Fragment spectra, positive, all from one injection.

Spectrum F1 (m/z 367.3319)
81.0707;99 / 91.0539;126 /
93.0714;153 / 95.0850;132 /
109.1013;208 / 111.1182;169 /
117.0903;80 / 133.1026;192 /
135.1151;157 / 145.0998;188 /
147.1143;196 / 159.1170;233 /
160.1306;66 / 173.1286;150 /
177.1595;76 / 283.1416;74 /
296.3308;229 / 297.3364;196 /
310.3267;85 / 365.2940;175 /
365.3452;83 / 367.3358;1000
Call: Low-mass fragments fit 173.1286 C8H17N2O2+, 117.0903 C6H13O2+, 109.1013 C8H13+, 95.0850 C7H11+, 91.0539 C7H7+. Often a marker: 91.0539 (benzyl or tropylium); isomers are possible. tR 473 s.

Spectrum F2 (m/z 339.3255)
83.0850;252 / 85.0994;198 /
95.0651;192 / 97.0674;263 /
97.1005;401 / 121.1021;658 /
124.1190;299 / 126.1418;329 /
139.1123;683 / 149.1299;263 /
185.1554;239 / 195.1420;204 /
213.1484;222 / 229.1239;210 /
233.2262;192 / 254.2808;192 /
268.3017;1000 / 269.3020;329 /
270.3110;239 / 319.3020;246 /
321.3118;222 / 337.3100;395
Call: Best ion formula, uncertain: C22H43O2+. tR 480 s.

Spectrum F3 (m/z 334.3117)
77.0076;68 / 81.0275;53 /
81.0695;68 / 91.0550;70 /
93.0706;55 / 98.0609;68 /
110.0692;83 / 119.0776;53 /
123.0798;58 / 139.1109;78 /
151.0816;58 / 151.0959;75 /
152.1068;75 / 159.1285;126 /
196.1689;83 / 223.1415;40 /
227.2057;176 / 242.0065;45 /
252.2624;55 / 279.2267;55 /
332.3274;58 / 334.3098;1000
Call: Best ion formula, uncertain: C22H40NO+. This scan alone may not settle the call. tR 496 s.

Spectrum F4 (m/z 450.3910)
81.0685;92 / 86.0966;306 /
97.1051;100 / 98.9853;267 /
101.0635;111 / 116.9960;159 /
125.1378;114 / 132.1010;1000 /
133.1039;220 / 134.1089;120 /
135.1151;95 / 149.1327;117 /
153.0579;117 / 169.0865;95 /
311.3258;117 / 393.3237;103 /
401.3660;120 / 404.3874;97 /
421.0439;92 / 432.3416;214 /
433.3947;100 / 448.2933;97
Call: Low-mass fragments fit 132.1010 C6H14NO2+, 86.0966 C5H12N+. Often a marker: 86.0966 (leucine or isoleucine immonium); isomers are possible. tR 498 s.

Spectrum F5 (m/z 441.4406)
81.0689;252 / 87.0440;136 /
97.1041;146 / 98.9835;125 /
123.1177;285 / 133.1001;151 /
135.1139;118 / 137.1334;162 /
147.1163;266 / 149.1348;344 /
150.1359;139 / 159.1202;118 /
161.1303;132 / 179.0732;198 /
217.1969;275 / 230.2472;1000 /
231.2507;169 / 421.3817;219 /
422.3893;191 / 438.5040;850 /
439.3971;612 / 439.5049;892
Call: Low-mass fragments fit 147.1163 C11H15+, 87.0440 C4H7O2+. tR 532 s.

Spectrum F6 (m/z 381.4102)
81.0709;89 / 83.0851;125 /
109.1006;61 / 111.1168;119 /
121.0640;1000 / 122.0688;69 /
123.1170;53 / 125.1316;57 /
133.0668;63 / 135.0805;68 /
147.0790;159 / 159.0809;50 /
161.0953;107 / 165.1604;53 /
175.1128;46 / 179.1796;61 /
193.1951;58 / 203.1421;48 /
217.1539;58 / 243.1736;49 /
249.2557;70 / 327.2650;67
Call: Low-mass fragments fit 161.0953 C11H13O+, 135.0805 C9H11O+, 125.1316 C9H17+, 123.1170 C9H15+, 121.0640 C8H9O+, 111.1168 C8H15+, 109.1006 C8H13+, 83.0851 C6H11+. Ranked ion formulas (unconfirmed): C26H53O+ 0.45. tR 543 s.

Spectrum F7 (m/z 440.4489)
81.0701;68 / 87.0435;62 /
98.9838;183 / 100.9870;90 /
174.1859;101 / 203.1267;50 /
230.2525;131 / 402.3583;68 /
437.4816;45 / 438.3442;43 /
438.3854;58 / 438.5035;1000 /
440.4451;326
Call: Low-mass fragments fit 87.0435 C4H7O2+, 81.0701 C6H9+. tR 569 s.

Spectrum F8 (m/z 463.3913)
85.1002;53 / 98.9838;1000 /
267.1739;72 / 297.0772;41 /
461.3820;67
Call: Best ion formula, uncertain: C26H56O4P+. Likely class: Organic phosphoric acids and derivatives. (p = 0.62). tR 583 s.
Possible structures for C26H55O4P [M+H]+ (probability): ditridecyl hydrogen phosphate, CCCCCCCCCCCCCOP(=O)(O)OCCCCCCCCCCCCC: 14%; bis(11-methyldodecyl) hydrogen phosphate, CC(C)CCCCCCCCCCOP(=O)(O)OCCCCCCCCCCC(C)C: 6%; none of these: 80%
Peak formulas, by exact mass: m/z 85.1002 C6H13+; m/z 98.9838 H4O4P+

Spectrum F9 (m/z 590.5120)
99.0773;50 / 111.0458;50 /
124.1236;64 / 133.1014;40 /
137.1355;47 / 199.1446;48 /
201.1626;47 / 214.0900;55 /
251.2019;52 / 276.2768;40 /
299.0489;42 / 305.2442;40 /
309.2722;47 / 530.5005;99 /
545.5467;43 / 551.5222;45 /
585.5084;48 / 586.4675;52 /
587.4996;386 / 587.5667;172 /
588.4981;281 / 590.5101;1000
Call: Ion formula C35H69NNaO4+; adduct and structure open. Another ion of the same compound would help confirm this. tR 596 s.

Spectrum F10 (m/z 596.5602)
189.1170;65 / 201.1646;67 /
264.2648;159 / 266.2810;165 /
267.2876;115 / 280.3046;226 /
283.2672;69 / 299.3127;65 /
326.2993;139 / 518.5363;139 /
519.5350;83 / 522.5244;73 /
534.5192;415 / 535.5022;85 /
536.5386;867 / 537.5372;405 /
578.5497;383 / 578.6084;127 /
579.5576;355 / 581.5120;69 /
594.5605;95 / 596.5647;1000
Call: Precursor loses C2H4O2 to 536.5386. tR 629 s.

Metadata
Species: Homo sapiens
Instrument: maXis
Study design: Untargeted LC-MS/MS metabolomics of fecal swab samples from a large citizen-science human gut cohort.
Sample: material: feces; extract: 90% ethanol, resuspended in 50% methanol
Project: AmericanGut3K dataset
